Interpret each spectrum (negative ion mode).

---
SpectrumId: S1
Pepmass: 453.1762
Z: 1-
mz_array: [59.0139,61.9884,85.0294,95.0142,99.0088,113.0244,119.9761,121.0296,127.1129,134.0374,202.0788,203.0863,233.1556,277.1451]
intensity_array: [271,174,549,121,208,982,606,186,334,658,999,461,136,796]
Tentative composition C22H29O10-. Retention 1.1 min. Collision energy 30.
Fragment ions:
277.1451 C16H21O4-
233.1556 C15H21O2-
134.0374 C8H6O2-•
127.1129 C8H15O-
121.0296 C7H5O2-
113.0244 C5H5O3-
99.0088 C4H3O3-
95.0142 C5H3O2-
85.0294 C4H5O2-
59.0139 C2H3O2-

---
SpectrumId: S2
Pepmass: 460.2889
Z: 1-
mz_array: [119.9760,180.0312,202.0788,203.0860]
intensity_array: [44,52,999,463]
Tentative formulas, best first: C27H42NO3S- 0.73. Top candidate: [M-H]- of C27H43NO3S. Retention 1.1 min. Collision energy 30.

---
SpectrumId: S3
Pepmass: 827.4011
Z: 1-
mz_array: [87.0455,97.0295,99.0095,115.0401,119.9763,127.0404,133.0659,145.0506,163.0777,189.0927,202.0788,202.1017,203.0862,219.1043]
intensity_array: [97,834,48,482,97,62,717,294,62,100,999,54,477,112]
Unknown. Retention 1.1 min. Collision energy 30.

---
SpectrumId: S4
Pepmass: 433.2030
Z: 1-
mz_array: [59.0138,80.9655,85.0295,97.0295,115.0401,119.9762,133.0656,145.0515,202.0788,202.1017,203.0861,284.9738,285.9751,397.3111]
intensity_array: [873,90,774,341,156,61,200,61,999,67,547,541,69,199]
Likely formula C24H31FO6 ([M-H]-, ion C24H30FO6-). Retention 1.1 min. Collision energy 30.
Fragment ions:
145.0515 C6H9O4-
133.0656 C9H9O-
115.0401 C5H7O3-
97.0295 C5H5O2-
85.0295 C4H5O2-
59.0138 C2H3O2-
Candidates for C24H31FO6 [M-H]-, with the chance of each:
13% flunisolide, CC1(C)OC2CC3C4CC(F)C5=CC(=O)C=CC5(C)C4C(O)CC3(C)C2(C(=O)CO)O1
4% 9alpha-Fluoro-6alpha-methylprednisolone 21-acetate, CC(=O)OCC(=O)C1(O)CCC2C3CC(C)C4=CC(=O)C=CC4(C)C3(F)C(O)CC21C
83% not listed

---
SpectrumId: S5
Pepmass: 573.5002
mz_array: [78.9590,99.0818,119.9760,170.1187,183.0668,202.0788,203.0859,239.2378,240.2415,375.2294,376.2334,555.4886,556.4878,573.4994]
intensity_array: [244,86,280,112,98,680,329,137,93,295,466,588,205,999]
Mass differences fit H2O to 555.4886. Retention 1.1 min. Collision energy 30.

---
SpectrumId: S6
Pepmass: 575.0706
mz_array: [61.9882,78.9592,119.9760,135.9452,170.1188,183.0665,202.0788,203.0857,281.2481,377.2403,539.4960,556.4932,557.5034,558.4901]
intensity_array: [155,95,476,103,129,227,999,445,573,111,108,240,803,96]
Not annotated. The spectrum may be mixed. Retention 1.1 min. Collision energy 30.

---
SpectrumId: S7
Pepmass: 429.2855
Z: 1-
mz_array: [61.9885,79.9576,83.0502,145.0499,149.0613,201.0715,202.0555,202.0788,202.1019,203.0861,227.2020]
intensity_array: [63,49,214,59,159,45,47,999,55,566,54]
Tentative composition C23H41O7-. The spectrum may be mixed. Retention 1.1 min. Collision energy 30.

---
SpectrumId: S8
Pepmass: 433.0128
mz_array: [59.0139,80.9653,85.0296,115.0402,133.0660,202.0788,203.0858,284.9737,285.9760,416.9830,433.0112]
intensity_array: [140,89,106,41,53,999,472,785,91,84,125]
Not annotated. The spectrum may be mixed. Retention 1.1 min. Collision energy 30.

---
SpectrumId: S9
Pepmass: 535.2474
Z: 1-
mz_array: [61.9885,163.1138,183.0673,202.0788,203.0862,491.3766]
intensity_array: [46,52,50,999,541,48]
Tentative formulas, best first: C30H36ClN4O3- 0.09. Retention 1.1 min. Collision energy 30.

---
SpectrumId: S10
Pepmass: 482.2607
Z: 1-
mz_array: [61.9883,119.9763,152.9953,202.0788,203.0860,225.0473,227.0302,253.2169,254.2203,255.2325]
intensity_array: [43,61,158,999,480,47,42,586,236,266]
Likely the lipid LPG 16:1 (C22H43O9P, [M-H]-). What was isolated is the M+1 isotope of that ion. Retention 1.2 min. Collision energy 30.

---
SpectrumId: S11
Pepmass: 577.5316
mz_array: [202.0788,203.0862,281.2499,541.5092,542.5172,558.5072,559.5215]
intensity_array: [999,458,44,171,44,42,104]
Mass differences fit H2O to 559.5215, 2 H2O to 541.5092. Retention 1.2 min. Collision energy 30.

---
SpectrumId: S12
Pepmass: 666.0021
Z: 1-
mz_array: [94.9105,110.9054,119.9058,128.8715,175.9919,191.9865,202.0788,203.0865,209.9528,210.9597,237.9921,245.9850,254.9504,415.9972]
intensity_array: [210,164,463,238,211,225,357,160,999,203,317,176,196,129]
Likely inorganic or metal-containing ion. Retention 1.2 min. Collision energy 30.

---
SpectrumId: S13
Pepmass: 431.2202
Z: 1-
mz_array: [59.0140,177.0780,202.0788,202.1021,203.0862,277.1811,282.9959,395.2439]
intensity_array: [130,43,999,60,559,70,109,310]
The ion is C22H36ClO6-. Another ion of the same compound would help confirm this. Retention 1.2 min. Collision energy 30.

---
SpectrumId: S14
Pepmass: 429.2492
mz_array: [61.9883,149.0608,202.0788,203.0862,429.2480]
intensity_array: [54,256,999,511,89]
Tentative formulas, best first: C22H37O8- 0.86; C23H33N4O4- 0.10. Top candidate: [M-H]- of C22H38O8. The spectrum may be mixed. Retention 1.2 min. Collision energy 30.

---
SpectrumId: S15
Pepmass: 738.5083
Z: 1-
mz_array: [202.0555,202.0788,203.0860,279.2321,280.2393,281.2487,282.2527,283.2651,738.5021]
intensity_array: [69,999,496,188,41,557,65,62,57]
Likely formula C41H74NO8P ([M-H]-, ion C41H73NO8P-). Likely class: Glycerophospholipids. Retention 1.2 min. Collision energy 30.
Fragment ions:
738.5021 C41H73NO8P- (precursor)
283.2651 C18H35O2-
281.2487 C18H33O2-
279.2321 C18H31O2-

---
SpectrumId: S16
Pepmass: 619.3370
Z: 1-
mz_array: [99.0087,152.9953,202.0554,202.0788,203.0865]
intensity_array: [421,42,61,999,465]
Tentative formulas, best first: C28H57ClO10P- 0.09. Retention 1.2 min. Collision energy 30.

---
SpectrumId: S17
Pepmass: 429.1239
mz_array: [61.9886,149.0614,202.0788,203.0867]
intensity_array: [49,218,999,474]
Tentative formulas, best first: C20H21N4O5S- 0.49; C28H17N2O3- 0.22. Retention 1.2 min. Collision energy 30.

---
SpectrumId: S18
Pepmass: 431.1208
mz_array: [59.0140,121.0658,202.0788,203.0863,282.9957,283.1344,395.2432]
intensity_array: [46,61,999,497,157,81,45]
Tentative formulas, best first: C19H19N4O8- 0.71. Top candidate: [M-H]- of C19H20N4O8. Assuming C19H19N4O8-: fragment formulas: 121.0658 C8H9O-, 59.0140 C2H3O2-. The spectrum may be mixed. Retention 1.2 min. Collision energy 30.

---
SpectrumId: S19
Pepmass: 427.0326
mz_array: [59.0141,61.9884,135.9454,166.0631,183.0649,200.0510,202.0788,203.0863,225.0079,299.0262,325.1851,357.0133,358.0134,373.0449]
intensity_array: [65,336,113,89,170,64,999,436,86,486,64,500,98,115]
Unassigned. Retention 1.2 min. Collision energy 30.

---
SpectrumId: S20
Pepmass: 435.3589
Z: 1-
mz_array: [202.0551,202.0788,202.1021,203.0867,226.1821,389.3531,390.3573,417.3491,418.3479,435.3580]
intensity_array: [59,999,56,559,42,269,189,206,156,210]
Mass differences fit H2O to 417.3491, CH2O2 to 389.3531. Retention 1.2 min. Collision energy 30.

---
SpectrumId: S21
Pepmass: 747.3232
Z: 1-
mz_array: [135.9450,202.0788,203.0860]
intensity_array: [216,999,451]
Tentative formulas, best first: C40H51N4O6S2- 0.13. Retention 1.2 min. Collision energy 30.

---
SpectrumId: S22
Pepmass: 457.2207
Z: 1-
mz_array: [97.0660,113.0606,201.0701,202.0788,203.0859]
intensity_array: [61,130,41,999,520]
Tentative formulas, best first: C19H38O10P- 0.61; C20H38ClO9- 0.10. Assuming C19H38O10P-: main product ions: 113.0606 C6H9O2-, 97.0660 C6H9O-. Retention 1.2 min. Collision energy 30.

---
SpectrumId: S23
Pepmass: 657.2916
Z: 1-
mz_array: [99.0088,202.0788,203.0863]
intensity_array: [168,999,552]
Tentative formulas, best first: C35H45O12- 0.69. Top candidate: [M-H]- of C35H46O12. Retention 1.2 min. Collision energy 30.

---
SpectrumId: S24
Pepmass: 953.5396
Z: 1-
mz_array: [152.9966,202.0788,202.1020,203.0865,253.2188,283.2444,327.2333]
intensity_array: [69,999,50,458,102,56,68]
Tentative composition C50H82O15P-. Retention 1.2 min. Collision energy 30.
Fragment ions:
327.2333 C22H31O2-
152.9966 C3H6O5P-

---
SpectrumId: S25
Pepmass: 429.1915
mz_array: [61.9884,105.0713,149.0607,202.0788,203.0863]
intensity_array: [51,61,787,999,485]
Tentative composition C24H29O7-. The spectrum may be mixed. Retention 1.2 min. Collision energy 30.
Fragment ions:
149.0607 C9H9O2-
105.0713 C8H9-

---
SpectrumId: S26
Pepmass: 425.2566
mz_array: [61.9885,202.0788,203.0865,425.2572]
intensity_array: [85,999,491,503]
Tentative formulas, best first: C22H38N2O4P- 0.12. Retention 1.2 min. Collision energy 30.

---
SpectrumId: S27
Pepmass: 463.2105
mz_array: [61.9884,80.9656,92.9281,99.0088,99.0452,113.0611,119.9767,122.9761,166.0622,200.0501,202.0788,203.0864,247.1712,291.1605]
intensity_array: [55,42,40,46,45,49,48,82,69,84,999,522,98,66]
Tentative composition C24H27N6O4-. Retention 1.3 min. Collision energy 30.
Fragment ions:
247.1712 C16H23O2-
166.0622 C7H8N3O2-
113.0611 C6H9O2-
99.0452 C5H7O2-
99.0088 C4H3O3-
Candidates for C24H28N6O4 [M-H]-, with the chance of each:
11% CNC(=O)c1ccc2c(n1)COCC1CN(Cc3cnc4cc(C(C)O)c(=O)[nH]c4c3)CCN21 (in silico)
3% CNC(=O)c1ccc2c(n1)COCC1CN(Cc3cnc4cc(CCO)c(=O)[nH]c4c3)CCN21 (in silico)
86% not listed

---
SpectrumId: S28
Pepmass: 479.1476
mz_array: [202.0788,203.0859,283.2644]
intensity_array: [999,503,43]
Tentative formulas, best first: C22H27N2O8S- 0.10. Retention 1.3 min. Collision energy 30.

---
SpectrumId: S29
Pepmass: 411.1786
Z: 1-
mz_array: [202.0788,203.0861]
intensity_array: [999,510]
Tentative formulas, best first: C17H32O9P- 0.65. Top candidate: [M-H]- of C17H33O9P. Retention 1.3 min. Collision energy 30.

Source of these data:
Instrument: Thermo Orbitrap Exploris 120
Study design: Untargeted metabolomics of wild-type and CRISPR TIGAR-knockout HT-29 Cl.16E goblet-like colon cells grown in bicarbonate-free DMEM with dialyzed serum. The design compares knockout with wild type, three biological replicates each, to see effects on the pentose phosphate pathway.
Run type: pooled QC
Sample: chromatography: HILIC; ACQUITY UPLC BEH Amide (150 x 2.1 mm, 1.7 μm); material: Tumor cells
Study: Comparative Untargeted Metabolomics of TIGAR-Knockout and Control HT29 CL.16E Cells
Accession: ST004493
